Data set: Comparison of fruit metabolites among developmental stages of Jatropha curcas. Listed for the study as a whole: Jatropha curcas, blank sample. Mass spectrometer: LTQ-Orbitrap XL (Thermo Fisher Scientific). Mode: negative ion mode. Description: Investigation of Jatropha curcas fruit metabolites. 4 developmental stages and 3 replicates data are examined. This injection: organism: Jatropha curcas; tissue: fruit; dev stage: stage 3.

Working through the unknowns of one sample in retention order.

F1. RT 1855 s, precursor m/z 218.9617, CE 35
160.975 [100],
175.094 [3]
Best ion formula, uncertain: C8H5Cl2O3-. Much of the strong signal is not assigned to this ion.

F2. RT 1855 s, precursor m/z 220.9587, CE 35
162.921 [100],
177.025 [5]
Best ion formula, uncertain: C8H5Cl2O3-. The selected precursor is its M+2 isotope peak.

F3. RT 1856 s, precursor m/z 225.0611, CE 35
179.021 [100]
Best ion formula, uncertain: C7H13O8-. A better scan would help confirm this.

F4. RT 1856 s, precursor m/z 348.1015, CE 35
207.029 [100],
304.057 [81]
Tentatively Ampicillin, CC1(C)SC2C(NC(=O)C(N)c3ccccc3)C(=O)N2C1C(=O)O or a related isomer (C16H19N3O4S, [M-H]-). A better scan would help confirm this.
Possible structures for C16H19N3O4S [M-H]- (probability): Ampicillin, CC1(C)SC2C(NC(=O)C(N)c3ccccc3)C(=O)N2C1C(=O)O, p=0.68 | Penicillin T, CC1(C)SC2C(NC(=O)Cc3ccc(N)cc3)C(=O)N2C1C(=O)O, p=0.03 | not listed, p=0.29

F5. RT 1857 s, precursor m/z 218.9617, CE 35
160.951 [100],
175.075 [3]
Best ion formula, uncertain: C8H5Cl2O3-. Much of the strong signal is not assigned to this ion.

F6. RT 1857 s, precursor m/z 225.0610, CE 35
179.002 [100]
Best ion formula, uncertain: C7H13O8-. A better scan would help confirm this. Much of the strong signal is not assigned to this ion.

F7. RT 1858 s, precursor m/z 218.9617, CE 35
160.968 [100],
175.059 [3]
Ion formula C8H5Cl2O3-; adduct and structure open. A better scan would help confirm this. Much of the strong signal is not assigned to this ion.

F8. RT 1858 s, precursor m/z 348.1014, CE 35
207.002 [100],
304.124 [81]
Best ion formula, uncertain: C16H18N3O4S-. A better scan would help confirm this. Much of the strong signal is not assigned to this ion.

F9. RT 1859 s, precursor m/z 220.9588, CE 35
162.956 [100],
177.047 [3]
Ion formula C8H5Cl2O3-; adduct and structure open. The selected precursor is its M+2 isotope peak.

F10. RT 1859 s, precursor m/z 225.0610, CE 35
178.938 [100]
Best ion formula, uncertain: C7H13O8-. A better scan would help confirm this. Much of the strong signal is not assigned to this ion.

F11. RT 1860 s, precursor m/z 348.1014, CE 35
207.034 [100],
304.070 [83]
Tentatively Ampicillin, CC1(C)SC2C(NC(=O)C(N)c3ccccc3)C(=O)N2C1C(=O)O or a related isomer (C16H19N3O4S, [M-H]-). A better scan would help confirm this.
Possible structures for C16H19N3O4S [M-H]- (probability): Ampicillin, CC1(C)SC2C(NC(=O)C(N)c3ccccc3)C(=O)N2C1C(=O)O, p=0.54 | Penicillin T, CC1(C)SC2C(NC(=O)Cc3ccc(N)cc3)C(=O)N2C1C(=O)O, p=0.04 | not listed, p=0.42

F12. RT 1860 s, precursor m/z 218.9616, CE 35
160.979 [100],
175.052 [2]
Best ion formula, uncertain: C8H5Cl2O3-. Much of the strong signal is not assigned to this ion.

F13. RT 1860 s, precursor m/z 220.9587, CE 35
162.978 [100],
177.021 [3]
Best ion formula, uncertain: C8H5Cl2O3-. The selected precursor is its M+2 isotope peak.

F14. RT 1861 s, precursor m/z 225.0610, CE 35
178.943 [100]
Best ion formula, uncertain: C7H13O8-. A better scan would help confirm this. Much of the strong signal is not assigned to this ion.

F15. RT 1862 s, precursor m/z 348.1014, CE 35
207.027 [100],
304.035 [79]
Tentatively Ampicillin, CC1(C)SC2C(NC(=O)C(N)c3ccccc3)C(=O)N2C1C(=O)O or a related isomer (C16H19N3O4S, [M-H]-). A better scan would help confirm this.
Possible structures for C16H19N3O4S [M-H]- (probability): Ampicillin, CC1(C)SC2C(NC(=O)C(N)c3ccccc3)C(=O)N2C1C(=O)O, p=0.54 | Penicillin T, CC1(C)SC2C(NC(=O)Cc3ccc(N)cc3)C(=O)N2C1C(=O)O, p=0.04 | not listed, p=0.42

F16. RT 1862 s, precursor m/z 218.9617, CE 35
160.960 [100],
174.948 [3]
[M-H]- of C8H6Cl2O3; best candidate, uncertain: 2,4-Dichlorophenoxyacetic acid, O=C(O)COc1ccc(Cl)cc1Cl. Much of the strong signal is not assigned to this ion.

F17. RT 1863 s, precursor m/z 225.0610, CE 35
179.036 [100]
Best ion formula, uncertain: C7H13O8-. A better scan would help confirm this. Much of the strong signal is not assigned to this ion.

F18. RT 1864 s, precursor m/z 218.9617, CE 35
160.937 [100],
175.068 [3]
Ion formula C8H5Cl2O3-; adduct and structure open. A better scan would help confirm this. Much of the strong signal is not assigned to this ion.

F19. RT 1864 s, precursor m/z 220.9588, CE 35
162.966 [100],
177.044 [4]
Best ion formula, uncertain: C8H5Cl2O3-. The selected precursor is its M+2 isotope peak.
